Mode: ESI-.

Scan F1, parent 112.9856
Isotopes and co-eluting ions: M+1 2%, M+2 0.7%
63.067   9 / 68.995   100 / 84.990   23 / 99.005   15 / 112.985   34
[M-H]- of C2HF3O2, probably Trifluoroacetic acid, O=C(O)C(F)(F)F. (p = 0.80). Eluted at 488 s. CE 35.
Assigned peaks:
- 112.985: precursor
- 84.990: CF3O- (CO lost)
- 68.995: CF3- (CO2 lost)
Possible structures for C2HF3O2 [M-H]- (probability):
- Trifluoroacetic acid, O=C(O)C(F)(F)F, p=0.80
- none of these, p=0.20

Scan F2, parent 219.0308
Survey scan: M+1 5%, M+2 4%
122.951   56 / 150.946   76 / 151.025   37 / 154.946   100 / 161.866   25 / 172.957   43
Reads as inorganic or metal-containing ion. (p = 0.80). Eluted at 488 s. CE 35.

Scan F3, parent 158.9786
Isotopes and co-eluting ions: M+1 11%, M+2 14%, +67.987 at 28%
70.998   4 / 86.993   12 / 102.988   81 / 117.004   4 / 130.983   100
Probably not a sample metabolite as such: magnesium adduct ion, MgC3H3O6-. (p = 0.86). Eluted at 488 s. CE 35.

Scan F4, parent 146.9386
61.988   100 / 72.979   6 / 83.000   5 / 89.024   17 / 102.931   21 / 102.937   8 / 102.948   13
Unknown. The spectrum may be mixed. Eluted at 488 s. CE 35.

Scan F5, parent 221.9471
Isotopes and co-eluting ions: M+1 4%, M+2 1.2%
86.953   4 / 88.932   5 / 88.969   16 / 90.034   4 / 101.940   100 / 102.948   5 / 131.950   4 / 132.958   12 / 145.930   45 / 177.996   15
Reads as inorganic or metal-containing ion. (p = 0.80). Eluted at 488 s. CE 35.

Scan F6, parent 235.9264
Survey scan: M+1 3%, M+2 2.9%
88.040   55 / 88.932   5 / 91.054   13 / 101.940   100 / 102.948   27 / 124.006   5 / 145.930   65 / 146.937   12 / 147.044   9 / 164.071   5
Reads as inorganic or metal-containing ion. (p = 0.80). Eluted at 489 s. CE 35.

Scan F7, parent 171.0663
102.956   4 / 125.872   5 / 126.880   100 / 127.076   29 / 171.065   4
Composition C8H11O4-; not identified further. This scan alone may not settle the call. Much of the strong signal is not assigned to this ion. The spectrum may be mixed. Eluted at 489 s. CE 35.

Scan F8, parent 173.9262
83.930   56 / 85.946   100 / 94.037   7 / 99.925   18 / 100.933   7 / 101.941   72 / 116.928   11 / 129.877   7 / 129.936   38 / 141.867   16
Reads as inorganic or metal-containing ion. (p = 0.80). Eluted at 489 s. CE 35.

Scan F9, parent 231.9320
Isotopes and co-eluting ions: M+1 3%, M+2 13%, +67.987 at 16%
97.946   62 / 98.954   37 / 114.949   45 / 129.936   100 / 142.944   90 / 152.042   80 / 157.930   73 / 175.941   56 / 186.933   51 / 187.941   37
Reads as inorganic or metal-containing ion. (p = 0.80). Eluted at 489 s. CE 35.

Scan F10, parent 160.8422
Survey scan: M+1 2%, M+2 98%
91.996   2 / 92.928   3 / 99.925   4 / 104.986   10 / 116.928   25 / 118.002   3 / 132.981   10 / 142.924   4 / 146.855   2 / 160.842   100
Reads as inorganic or metal-containing ion. (p = 0.80). Eluted at 489 s. CE 35.

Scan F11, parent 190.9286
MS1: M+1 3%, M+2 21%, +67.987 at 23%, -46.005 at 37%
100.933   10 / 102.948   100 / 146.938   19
Reads as inorganic or metal-containing ion. (p = 0.80). Eluted at 490 s. CE 35.

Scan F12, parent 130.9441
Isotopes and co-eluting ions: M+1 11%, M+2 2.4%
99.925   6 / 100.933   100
Reads as inorganic or metal-containing ion. (p = 0.80). Eluted at 490 s. CE 35.

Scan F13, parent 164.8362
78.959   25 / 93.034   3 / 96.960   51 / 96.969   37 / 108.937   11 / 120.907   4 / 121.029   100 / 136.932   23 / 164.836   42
Reads as inorganic or metal-containing ion. (p = 0.80) The spectrum may be mixed. Eluted at 490 s. CE 35.

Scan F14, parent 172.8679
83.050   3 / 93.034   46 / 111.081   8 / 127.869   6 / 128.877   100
Reads as inorganic or metal-containing ion. (p = 0.80) The spectrum may be mixed. Eluted at 490 s. CE 35.

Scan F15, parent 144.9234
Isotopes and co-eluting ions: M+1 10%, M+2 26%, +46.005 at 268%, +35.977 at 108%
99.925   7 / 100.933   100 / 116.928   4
Reads as inorganic or metal-containing ion. (p = 0.80). Eluted at 491 s. CE 35.

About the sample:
Species: Homo sapiens
Instrument: Thermo Fusion Tribrid Orbitrap
Material: colon biopsy
Clinical group: non-IBD control
Treatment: none (non-IBD control)
Sample: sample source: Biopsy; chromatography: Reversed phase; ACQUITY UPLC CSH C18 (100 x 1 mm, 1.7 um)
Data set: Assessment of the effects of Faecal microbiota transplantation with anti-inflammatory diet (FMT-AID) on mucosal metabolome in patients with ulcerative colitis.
